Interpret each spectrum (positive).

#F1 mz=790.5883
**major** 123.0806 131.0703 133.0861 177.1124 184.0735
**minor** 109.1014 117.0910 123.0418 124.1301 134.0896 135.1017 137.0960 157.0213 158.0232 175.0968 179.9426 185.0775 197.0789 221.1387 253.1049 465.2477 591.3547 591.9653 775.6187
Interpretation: Ion C39H84NO14+, likely [M+NH4]+ of C39H80O14; structure open. This scan alone may not settle the call. (p = 0.77). Retention 7.9 min.
Annotated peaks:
- m/z 117.0910 C6H13O2+
- m/z 123.0806 C8H11O+
- m/z 131.0703 C6H11O3+
- m/z 133.0861 C6H13O3+
- m/z 175.0968 C8H15O4+
- m/z 177.1124 C8H17O4+
- m/z 184.0735 C9H12O4+•
- m/z 221.1387 C10H21O5+
Structure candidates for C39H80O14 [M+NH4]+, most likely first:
- CCCCCCCCCCCCCOCCOCCOCCOCCOCCOCCOCCOCCOCCOCCOCCOCCOCCO 0.21
- CC(C)CCCCCCCCCCOCCOCCOCCOCCOCCOCCOCCOCCOCCOCCOCCOCCOCCO 0.08
- none of these 0.71

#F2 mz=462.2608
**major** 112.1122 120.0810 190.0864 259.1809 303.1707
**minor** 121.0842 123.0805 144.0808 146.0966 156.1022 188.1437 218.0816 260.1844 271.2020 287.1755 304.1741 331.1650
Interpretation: Ion C24H36N3O6+, likely [M+H]+ of C24H35N3O6; structure open. Likely class: Carboxylic acids and derivatives. (p = 0.87). Retention 5.0 min.
Annotated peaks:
- m/z 112.1122 C7H14N+
- m/z 146.0966 C10H12N+
- m/z 156.1022 C8H14NO2+
- m/z 190.0864 C11H12NO2+
- m/z 259.1809 C16H23N2O+
- m/z 271.2020 C14H27N2O3+
- m/z 287.1755 C17H23N2O2+
- m/z 303.1707 C17H23N2O3+

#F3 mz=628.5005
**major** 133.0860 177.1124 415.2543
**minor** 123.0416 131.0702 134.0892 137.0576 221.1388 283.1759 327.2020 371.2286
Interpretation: [M+NH4]+ of C32H66O10; a weak lead is CCCCCCCCCCCCCCOCCOCCOCCOCCOCCOCCOCCOCCOCCO or something close to it. Likely class: Organooxygen compounds. (p = 0.52). Retention 8.2 min.
Annotated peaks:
- m/z 133.0860 C6H13O3+
- m/z 177.1124 C8H17O4+
- m/z 221.1388 C10H21O5+
- m/z 415.2543 C18H39O10+
Structure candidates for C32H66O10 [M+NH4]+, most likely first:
- CCCCCCCCCCCCCCOCCOCCOCCOCCOCCOCCOCCOCCOCCO 0.52
- none of these 0.48

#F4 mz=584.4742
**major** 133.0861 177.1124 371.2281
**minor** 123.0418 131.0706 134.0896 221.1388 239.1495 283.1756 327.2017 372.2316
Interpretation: Ion formula probably C30H66NO9+. Likely class: Organooxygen compounds. (p = 0.66). Retention 8.2 min.
Annotated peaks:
- m/z 133.0861 C6H13O3+
- m/z 177.1124 C8H17O4+
- m/z 221.1388 C10H21O5+
- m/z 283.1756 C12H27O7+
- m/z 327.2017 C14H31O8+
- m/z 371.2281 C16H35O9+
Structure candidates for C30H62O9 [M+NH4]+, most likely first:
- CCCCCCCCCCCCCCOCCOCCOCCOCCOCCOCCOCCOCCO 0.47
- none of these 0.53

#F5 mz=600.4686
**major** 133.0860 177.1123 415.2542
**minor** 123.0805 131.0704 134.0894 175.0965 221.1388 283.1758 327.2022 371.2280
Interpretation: Likely Polidocanol, CCCCCCCCCCCCOCCOCCOCCOCCOCCOCCOCCOCCOCCO or a close isomer (C30H62O10, [M+NH4]+). Likely class: Organooxygen compounds. (p = 0.76). Retention 7.8 min.
Annotated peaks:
- m/z 133.0860 C6H13O3+
- m/z 177.1123 C8H17O4+
- m/z 221.1388 C10H21O5+
- m/z 415.2542 C18H39O10+
Structure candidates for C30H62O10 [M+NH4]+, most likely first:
- Polidocanol, CCCCCCCCCCCCOCCOCCOCCOCCOCCOCCOCCOCCOCCO 0.76
- none of these 0.24

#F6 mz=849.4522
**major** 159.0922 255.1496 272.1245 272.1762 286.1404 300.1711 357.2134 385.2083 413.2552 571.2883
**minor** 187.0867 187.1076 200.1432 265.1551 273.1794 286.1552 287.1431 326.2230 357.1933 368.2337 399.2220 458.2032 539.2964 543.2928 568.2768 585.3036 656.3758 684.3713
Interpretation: [M+H]+ of C43H60N8O10; a weak lead is CCC(C)C(NC(=O)C(N)Cc1c[nH]c2ccccc12)C(=O)NC(CC(C)C)C(=O)NCC(=O)NC(CC(=O)O)C(=O)NC(C(=O)NC(Cc1ccccc1)C(=O)O)C(C)C or something close to it. Likely class: Polypeptides. (p = 0.52). Retention 4.6 min.
Annotated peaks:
- m/z 159.0922 C10H11N2+
- m/z 187.0867 C11H11N2O+
- m/z 187.1076 C8H15N2O3+
- m/z 200.1432 C14H18N+
- m/z 255.1496 C16H19N2O+
- m/z 265.1551 C14H21N2O3+
- m/z 272.1245 C11H18N3O5+
- m/z 272.1762 C16H22N3O+
- m/z 286.1552 C16H20N3O2+
- m/z 300.1711 C17H22N3O2+
- m/z 326.2230 C20H28N3O+
- m/z 357.1933 C19H25N4O3+
- m/z 368.2337 C22H30N3O2+
- m/z 399.2220 C17H35O10+
- m/z 568.2768 C29H38N5O7+
- m/z 571.2883 C28H39N6O7+
- m/z 585.3036 C29H41N6O7+
- m/z 656.3758 C33H50N7O7+
- m/z 684.3713 C34H50N7O8+

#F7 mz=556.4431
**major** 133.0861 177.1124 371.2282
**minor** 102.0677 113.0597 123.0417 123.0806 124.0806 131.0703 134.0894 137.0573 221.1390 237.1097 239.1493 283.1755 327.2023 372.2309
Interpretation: [M+NH4]+ of C28H58O9; a weak lead is Octaethylene glycol monododecyl ether, CCCCCCCCCCCCOCCOCCOCCOCCOCCOCCOCCOCCO or something close to it. Likely class: Organooxygen compounds. (p = 0.67). Retention 7.8 min.
Annotated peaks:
- m/z 123.0806 C8H11O+
- m/z 133.0861 C6H13O3+
- m/z 177.1124 C8H17O4+
- m/z 283.1755 C12H27O7+
- m/z 327.2023 C14H31O8+
- m/z 371.2282 C16H35O9+
Structure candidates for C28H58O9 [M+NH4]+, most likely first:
- Octaethylene glycol monododecyl ether, CCCCCCCCCCCCOCCOCCOCCOCCOCCOCCOCCOCCO 0.67
- none of these 0.33

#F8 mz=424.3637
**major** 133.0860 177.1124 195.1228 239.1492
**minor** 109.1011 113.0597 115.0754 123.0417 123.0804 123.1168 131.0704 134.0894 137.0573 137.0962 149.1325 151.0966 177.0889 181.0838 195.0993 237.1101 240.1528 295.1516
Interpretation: Likely Laureth-5, CCCCCCCCCCCCOCCOCCOCCOCCOCCO or a close isomer (C22H46O6, [M+NH4]+). Likely class: Organooxygen compounds. (p = 0.78). Retention 7.8 min.
Annotated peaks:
- m/z 123.0804 C8H11O+
- m/z 151.0966 C6H15O4+
- m/z 195.1228 C8H19O5+
- m/z 239.1492 C10H23O6+
Structure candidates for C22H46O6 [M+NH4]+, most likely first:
- Laureth-5, CCCCCCCCCCCCOCCOCCOCCOCCOCCO 0.43
- CCCCCCCCCCC(C)OCCOCCOCCOCCOCCO 0.17
- CCCCCCCCCC(CC)OCCOCCOCCOCCOCCO 0.04
- CCCCCCCC(CCCC)OCCOCCOCCOCCOCCO 0.03
- none of these 0.33

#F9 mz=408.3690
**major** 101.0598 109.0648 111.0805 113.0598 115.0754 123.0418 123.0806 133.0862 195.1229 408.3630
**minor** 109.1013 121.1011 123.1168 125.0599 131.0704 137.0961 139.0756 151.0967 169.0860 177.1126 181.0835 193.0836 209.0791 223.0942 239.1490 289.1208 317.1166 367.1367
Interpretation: [M+NH4]+ of C22H46O5; a weak lead is 2-[2-[2-(2-tetradecoxyethoxy)ethoxy]ethoxy]ethanol, CCCCCCCCCCCCCCOCCOCCOCCOCCO or something close to it. (p = 0.65). Retention 7.9 min.
Annotated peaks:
- m/z 101.0598 C5H9O2+
- m/z 109.0648 C7H9O+
- m/z 109.1013 C8H13+
- m/z 111.0805 C7H11O+
- m/z 113.0598 C6H9O2+
- m/z 115.0754 C6H11O2+
- m/z 121.1011 C9H13+
- m/z 123.0806 C8H11O+
- m/z 123.1168 C9H15+
- m/z 125.0599 C7H9O2+
- m/z 131.0704 C6H11O3+
- m/z 137.0961 C9H13O+
- m/z 139.0756 C8H11O2+
- m/z 151.0967 C6H15O4+
- m/z 195.1229 C8H19O5+
Structure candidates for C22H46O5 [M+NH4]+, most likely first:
- 2-[2-[2-(2-tetradecoxyethoxy)ethoxy]ethoxy]ethanol, CCCCCCCCCCCCCCOCCOCCOCCOCCO 0.65
- none of these 0.35

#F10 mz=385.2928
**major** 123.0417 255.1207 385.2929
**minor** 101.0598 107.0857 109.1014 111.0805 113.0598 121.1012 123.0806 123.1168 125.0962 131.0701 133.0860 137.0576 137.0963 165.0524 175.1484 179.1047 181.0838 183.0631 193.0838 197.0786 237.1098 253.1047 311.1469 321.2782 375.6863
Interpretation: Ion formula probably C20H42NaO5+. Likely class: Organooxygen compounds. This ion alone may not settle the call. (p = 0.87). Retention 7.9 min.
Annotated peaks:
- m/z 101.0598 C5H9O2+
- m/z 107.0857 C8H11+
- m/z 109.1014 C8H13+
- m/z 111.0805 C7H11O+
- m/z 113.0598 C6H9O2+
- m/z 121.1012 C9H13+
- m/z 123.0806 C8H11O+
- m/z 123.1168 C9H15+
- m/z 125.0962 C8H13O+
- m/z 131.0701 C6H11O3+
- m/z 137.0963 C9H13O+
- m/z 175.1484 C13H19+
- m/z 385.2929 C20H42NaO5+ (precursor)

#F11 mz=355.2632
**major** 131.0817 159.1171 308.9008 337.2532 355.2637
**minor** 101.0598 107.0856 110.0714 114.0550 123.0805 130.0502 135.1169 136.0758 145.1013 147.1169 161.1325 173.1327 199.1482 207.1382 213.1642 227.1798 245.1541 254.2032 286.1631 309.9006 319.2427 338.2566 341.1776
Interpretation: Ion C24H35O2+, likely [M+H-2H2O]+ of C24H38O4; structure open. Likely class: Steroids and steroid derivatives. (p = 0.76). Retention 5.5 min.
Annotated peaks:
- m/z 101.0598 C5H9O2+
- m/z 107.0856 C8H11+
- m/z 123.0805 C8H11O+
- m/z 135.1169 C10H15+
- m/z 145.1013 C11H13+
- m/z 147.1169 C11H15+
- m/z 159.1171 C12H15+
- m/z 161.1325 C12H17+
- m/z 173.1327 C13H17+
- m/z 199.1482 C15H19+
- m/z 207.1382 C13H19O2+
- m/z 213.1642 C16H21+
- m/z 227.1798 C17H23+
- m/z 245.1541 C16H21O2+
- m/z 254.2032 C19H26+•
- m/z 319.2427 C24H31+ loss of 2 H2O
- m/z 337.2532 C24H33O+ loss of H2O
- m/z 355.2637 C24H35O2+ (precursor)

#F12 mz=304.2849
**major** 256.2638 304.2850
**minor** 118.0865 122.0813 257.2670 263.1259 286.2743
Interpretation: [M+H]+ of C17H37NO3; a weak lead is N,N-bis(2-hydroxyethyl)tridecan-1-amine oxide, CCCCCCCCCCCCC[N+]([O-])(CCO)CCO or something close to it. Likely class: Organonitrogen compounds. (p = 0.69). Retention 6.1 min.
Annotated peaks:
- m/z 118.0865 C5H12NO2+
- m/z 122.0813 C4H12NO3+
- m/z 256.2638 C16H34NO+ loss of CH4O2
- m/z 286.2743 C17H36NO2+ loss of H2O
- m/z 304.2850 C17H38NO3+ (precursor)
Structure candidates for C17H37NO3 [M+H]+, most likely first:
- N,N-bis(2-hydroxyethyl)tridecan-1-amine oxide, CCCCCCCCCCCCC[N+]([O-])(CCO)CCO 0.69
- none of these 0.31

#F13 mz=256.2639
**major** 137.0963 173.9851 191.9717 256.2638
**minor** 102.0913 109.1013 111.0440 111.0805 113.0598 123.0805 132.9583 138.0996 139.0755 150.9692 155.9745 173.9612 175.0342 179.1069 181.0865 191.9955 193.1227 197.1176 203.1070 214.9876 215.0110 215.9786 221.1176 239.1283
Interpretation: Ion formula probably C16H34NO+. This spectrum alone may not be enough to confirm it. Retention 8.2 min.

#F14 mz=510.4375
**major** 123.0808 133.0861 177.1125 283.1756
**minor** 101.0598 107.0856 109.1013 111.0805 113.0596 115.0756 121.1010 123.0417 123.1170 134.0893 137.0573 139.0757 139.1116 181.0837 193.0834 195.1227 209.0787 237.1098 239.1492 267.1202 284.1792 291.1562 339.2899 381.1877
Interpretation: Ion C27H60NO7+, likely [M+NH4]+ of C27H56O7; structure open. (p = 0.89). Retention 8.1 min.
Annotated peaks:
- m/z 101.0598 C5H9O2+
- m/z 109.1013 C8H13+
- m/z 111.0805 C7H11O+
- m/z 113.0596 C6H9O2+
- m/z 123.0808 C8H11O+
- m/z 123.1170 C9H15+
- m/z 195.1227 C8H19O5+
- m/z 239.1492 C10H23O6+
- m/z 283.1756 C12H27O7+
Structure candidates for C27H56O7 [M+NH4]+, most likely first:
- CCCCCCCCCCCCCCCOCCOCCOCCOCCOCCOCCO 0.33
- CCCCCCCCCCCCCC(C)OCCOCCOCCOCCOCCOCCO (in silico) 0.06
- none of these 0.61

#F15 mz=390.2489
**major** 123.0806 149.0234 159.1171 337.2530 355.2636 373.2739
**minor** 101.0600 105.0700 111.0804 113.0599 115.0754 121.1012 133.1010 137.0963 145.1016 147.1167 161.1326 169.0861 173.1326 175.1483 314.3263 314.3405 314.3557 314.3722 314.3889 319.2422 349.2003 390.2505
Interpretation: Ion formula probably C19H36NO7+. This scan alone may not settle the call. Much of the strong signal is not assigned to this ion. Retention 6.1 min.

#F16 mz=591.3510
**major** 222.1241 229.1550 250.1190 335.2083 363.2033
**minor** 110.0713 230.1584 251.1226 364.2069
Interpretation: Ion formula probably C29H47N6O7+. (p = 0.59). Retention 4.6 min.
Annotated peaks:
- m/z 222.1241 C11H16N3O2+
- m/z 229.1550 C11H21N2O3+
- m/z 250.1190 C12H16N3O3+
- m/z 335.2083 C17H27N4O3+
- m/z 363.2033 C18H27N4O4+

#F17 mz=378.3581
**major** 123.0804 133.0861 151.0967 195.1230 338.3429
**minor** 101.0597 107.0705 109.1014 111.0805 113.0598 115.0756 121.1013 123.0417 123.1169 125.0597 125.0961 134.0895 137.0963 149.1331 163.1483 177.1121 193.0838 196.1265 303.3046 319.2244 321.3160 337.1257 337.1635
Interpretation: [M+NH4]+ of C21H44O4; a weak lead is 2-[2-(2-pentadecoxyethoxy)ethoxy]ethanol, CCCCCCCCCCCCCCCOCCOCCOCCO or something close to it. (p = 0.54). Retention 8.1 min.
Annotated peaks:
- m/z 101.0597 C5H9O2+
- m/z 107.0705 C4H11O3+
- m/z 109.1014 C8H13+
- m/z 111.0805 C7H11O+
- m/z 113.0598 C6H9O2+
- m/z 115.0756 C6H11O2+
- m/z 121.1013 C9H13+
- m/z 123.0804 C8H11O+
- m/z 123.1169 C9H15+
- m/z 125.0961 C8H13O+
- m/z 149.1331 C11H17+
- m/z 151.0967 C6H15O4+
Structure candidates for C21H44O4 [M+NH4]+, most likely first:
- 2-[2-(2-pentadecoxyethoxy)ethoxy]ethanol, CCCCCCCCCCCCCCCOCCOCCOCCO 0.54
- none of these 0.46

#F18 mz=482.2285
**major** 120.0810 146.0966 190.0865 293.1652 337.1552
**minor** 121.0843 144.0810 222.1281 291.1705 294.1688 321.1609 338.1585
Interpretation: Ion C26H32N3O6+, likely [M+H]+ of C26H31N3O6; structure open. (p = 0.87). Retention 5.0 min.
Annotated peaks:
- m/z 146.0966 C10H12N+
- m/z 190.0865 C11H12NO2+
- m/z 291.1705 C16H23N2O3+
- m/z 293.1652 C19H21N2O+
- m/z 337.1552 C20H21N2O3+

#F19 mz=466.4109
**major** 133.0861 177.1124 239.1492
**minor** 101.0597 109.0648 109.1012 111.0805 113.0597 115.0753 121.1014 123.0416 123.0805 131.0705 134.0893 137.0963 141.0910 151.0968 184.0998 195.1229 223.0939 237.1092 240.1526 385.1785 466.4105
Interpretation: Ion formula probably C25H56NO6+. (p = 0.57). Retention 8.1 min.
Annotated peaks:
- m/z 111.0805 C7H11O+
- m/z 113.0597 C6H9O2+
- m/z 123.0805 C8H11O+
- m/z 151.0968 C6H15O4+
- m/z 195.1229 C8H19O5+
- m/z 239.1492 C10H23O6+
- m/z 466.4105 C25H56NO6+ (precursor)
Structure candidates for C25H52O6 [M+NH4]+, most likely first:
- CCCCCCCCCCCCCCCOCCOCCOCCOCCOCCO 0.22
- CCCCCCCCCCCCCC(C)OCCOCCOCCOCCOCCO (in silico) 0.03
- none of these 0.75

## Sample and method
Organism: Pseudomonas sp. GM74
Acquired on: Q Exactive
Extract: methanol-water (1:1)
Material: culture supernatant
Strain: Pseudomonas sp. GM74
Method: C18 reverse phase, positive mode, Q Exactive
Medium: R2A
Project: Populus trees 153 microbial isolates
Repository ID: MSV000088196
